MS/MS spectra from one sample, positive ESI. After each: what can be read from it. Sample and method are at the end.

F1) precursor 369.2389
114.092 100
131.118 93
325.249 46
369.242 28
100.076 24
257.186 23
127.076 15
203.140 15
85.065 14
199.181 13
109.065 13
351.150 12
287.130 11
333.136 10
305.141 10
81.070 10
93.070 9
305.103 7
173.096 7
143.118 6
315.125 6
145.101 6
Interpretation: By mass alone: 145.101 C11H13+, 131.118 C6H15N2O+, 127.076 C7H11O2+, 114.092 C6H12NO+, 109.065 C7H9O+, 100.076 C5H10NO+, 93.070 C7H9+, 85.065 C5H9O+, 81.070 C6H9+. Eluted at 249 s.

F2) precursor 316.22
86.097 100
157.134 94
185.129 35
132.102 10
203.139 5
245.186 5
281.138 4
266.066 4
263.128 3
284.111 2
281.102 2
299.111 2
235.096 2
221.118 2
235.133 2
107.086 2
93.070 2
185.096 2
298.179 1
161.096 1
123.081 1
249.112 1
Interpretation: By mass alone: 132.102 C6H14NO2+, 86.097 C5H12N+. Possible markers: 86.097 (leucine or isoleucine immonium). Eluted at 255 s.

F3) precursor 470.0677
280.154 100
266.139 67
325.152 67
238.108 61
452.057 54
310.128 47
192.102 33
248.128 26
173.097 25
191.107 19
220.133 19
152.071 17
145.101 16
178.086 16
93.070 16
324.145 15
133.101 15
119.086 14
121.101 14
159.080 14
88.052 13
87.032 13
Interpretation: Likely metal adduct ion. Eluted at 252 s.

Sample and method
Study organism: Pseudonitzschia
Instrument: Q-Exactive
Preparation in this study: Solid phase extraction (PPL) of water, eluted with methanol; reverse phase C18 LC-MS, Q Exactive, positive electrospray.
Sample metadata: extract: unfiltered; setting: coastal seawater site; material: coastal seawater dissolved organic matter
Data set: Pseudonitzschia Metabolomes
Accession: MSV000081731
